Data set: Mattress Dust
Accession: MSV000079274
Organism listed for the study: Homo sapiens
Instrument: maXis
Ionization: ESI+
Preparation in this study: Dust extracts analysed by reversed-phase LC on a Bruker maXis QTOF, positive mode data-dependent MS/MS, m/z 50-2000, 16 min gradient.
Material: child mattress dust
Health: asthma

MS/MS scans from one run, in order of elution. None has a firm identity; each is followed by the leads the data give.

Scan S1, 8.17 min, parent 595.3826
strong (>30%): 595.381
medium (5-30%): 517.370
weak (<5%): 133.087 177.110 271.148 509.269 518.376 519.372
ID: Best ion formula, uncertain: C33H55O9+. A better scan would help confirm this.

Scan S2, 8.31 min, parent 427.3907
strong (>30%): 324.327 [C21H42NO+ (loss of C4H9NO2)]
medium (5-30%): 311.295 [C20H39O2+ (loss of C5H12N2O)] 325.330
weak (<5%): 326.333
ID: Tentatively carboxymethyl-dimethyl-[3-(octadecanoylamino)propyl]azanium, CCCCCCCCCCCCCCCCCC(=O)NCCC[N+](C)(C)CC(=O)[O-] or a related isomer (C25H50N2O3, [M+H]+).
Structure candidates for C25H50N2O3 [M+H]+, most likely first: carboxymethyl-dimethyl-[3-(octadecanoylamino)propyl]azanium, CCCCCCCCCCCCCCCCCC(=O)NCCC[N+](C)(C)CC(=O)[O-], p=53%; other, p=47%

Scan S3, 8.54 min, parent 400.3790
strong (>30%): 311.295 [C20H39O2+ (loss of C4H11NO)]
medium (5-30%): 312.298 400.379 [C24H50NO3+ precursor]
weak (<5%): 313.300
ID: Tentatively 2-hydroxyethyl-dimethyl-(2-octadecanoyloxyethyl)azanium, CCCCCCCCCCCCCCCCCC(=O)OCC[N+](C)(C)CCO or a related isomer (C24H50NO3, [M]+).
Structure candidates for C24H50NO3 [M]+, most likely first: 2-hydroxyethyl-dimethyl-(2-octadecanoyloxyethyl)azanium, CCCCCCCCCCCCCCCCCC(=O)OCC[N+](C)(C)CCO, p=59%; other, p=41%

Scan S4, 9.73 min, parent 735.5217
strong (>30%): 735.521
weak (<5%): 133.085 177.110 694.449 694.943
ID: Ion formula C37H76NaO12+; adduct and structure open. This ion alone may not settle the call.

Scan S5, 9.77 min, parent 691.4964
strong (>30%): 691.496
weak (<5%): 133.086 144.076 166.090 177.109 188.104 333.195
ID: Best ion formula, uncertain: C35H72NaO11+. This ion alone may not settle the call.

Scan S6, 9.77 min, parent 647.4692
strong (>30%): 647.470 [C33H68NaO10+ precursor]
medium (5-30%): 133.087 [C6H13O3+]
weak (<5%): 144.077 155.098 166.090 177.114 221.136 [C10H21O5+] 375.199 [C16H32NaO8+]
ID: C33H68NaO10+; most likely C33H68O10 as [M+Na]+. No structure assigned. This ion alone may not settle the call.

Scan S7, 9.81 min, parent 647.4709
strong (>30%): 647.470 [C33H68NaO10+ precursor]
weak (<5%): 102.067 131.074 133.085 [C6H13O3+] 144.077 166.090 175.100 177.112 [C8H17O4+] 188.104 221.139 [C10H21O5+] 331.175 333.188 377.212 [C16H34NaO8+] 421.239 [C18H38NaO9+] 463.260 645.422
ID: C33H68NaO10+; most likely C33H68O10 as [M+Na]+. No structure assigned.
Structure candidates for C33H68O10 [M+Na]+, most likely first: CCCCCCCCCCCCCCCOCCOCCOCCOCCOCCOCCOCCOCCOCCO, p=39%; CCCCCCCCCCCCCOCCOCCOCCOCCOCCOCCOCCOCCOCCOCC, p=12%; CCCCCCCCCCCCOCC(C)OCC(C)OCC(C)OCCOCCOCCOCCOCCOCCO, p=5%; other, p=44%

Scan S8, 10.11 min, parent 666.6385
strong (>30%): 311.294 [C20H39O2+]
medium (5-30%): 312.298 666.640 [C42H84NO4+ precursor]
weak (<5%): 309.279 [C20H37O2+] 663.443
ID: Best ion formula, uncertain: C42H84NO4+.
Structure candidates for C42H84NO4 [M]+, most likely first: dimethylbis[2-(octadecanoyloxy)ethyl]azanium, CCCCCCCCCCCCCCCCCC(=O)OCC[N+](C)(C)CCOC(=O)CCCCCCCCCCCCCCCCC, p=30%; other, p=70%
